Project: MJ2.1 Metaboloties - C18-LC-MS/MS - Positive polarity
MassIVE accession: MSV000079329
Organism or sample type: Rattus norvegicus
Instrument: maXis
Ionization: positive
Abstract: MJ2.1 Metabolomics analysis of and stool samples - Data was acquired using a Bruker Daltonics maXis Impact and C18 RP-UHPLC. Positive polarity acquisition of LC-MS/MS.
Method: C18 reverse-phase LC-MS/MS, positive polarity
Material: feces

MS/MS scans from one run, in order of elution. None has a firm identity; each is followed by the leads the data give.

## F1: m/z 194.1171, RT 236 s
productMz:194.1174, rel:999, ann:precursor; productMz:147.1168, rel:55; productMz:135.0440, rel:559, ann:C8H7O2+ (loss of C3H9N); productMz:107.0493, rel:17; productMz:105.0697, rel:24, ann:C8H9+ (loss of C3H7NO2); productMz:58.0655, rel:169, ann:C3H8N+ (loss of C8H8O2)
What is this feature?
Tentatively (4-carboxyphenyl)methyl-trimethylazanium, C[N+](C)(C)Cc1ccc(C(=O)O)cc1 (C11H16NO2, [M]+). Confidence 0.57.
Ranked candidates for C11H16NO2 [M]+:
57% (4-carboxyphenyl)methyl-trimethylazanium, C[N+](C)(C)Cc1ccc(C(=O)O)cc1
6% (3-carboxyphenyl)methyl-trimethylazanium, C[N+](C)(C)Cc1cccc(C(=O)O)c1
37% something else

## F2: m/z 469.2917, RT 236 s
productMz:469.2934, rel:999, ann:precursor; productMz:397.3112, rel:129; productMz:379.2997, rel:133; productMz:173.1321, rel:135, ann:C13H17+; productMz:159.1162, rel:198, ann:C12H15+; productMz:125.0962, rel:180, ann:C8H13O+; productMz:121.1011, rel:124, ann:C9H13+; productMz:109.1013, rel:223, ann:C8H13+; productMz:107.0855, rel:177, ann:C8H11+; productMz:81.0701, rel:224, ann:C6H9+
What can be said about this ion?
Best ion formula, uncertain: C27H42NaO5+. Confidence 0.69.

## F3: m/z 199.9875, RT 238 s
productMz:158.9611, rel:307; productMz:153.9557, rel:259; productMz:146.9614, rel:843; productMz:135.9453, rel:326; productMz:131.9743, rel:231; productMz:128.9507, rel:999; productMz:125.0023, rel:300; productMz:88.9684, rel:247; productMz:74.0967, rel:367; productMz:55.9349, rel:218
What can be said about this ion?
Likely inorganic or metal-containing ion. Confidence 0.80.
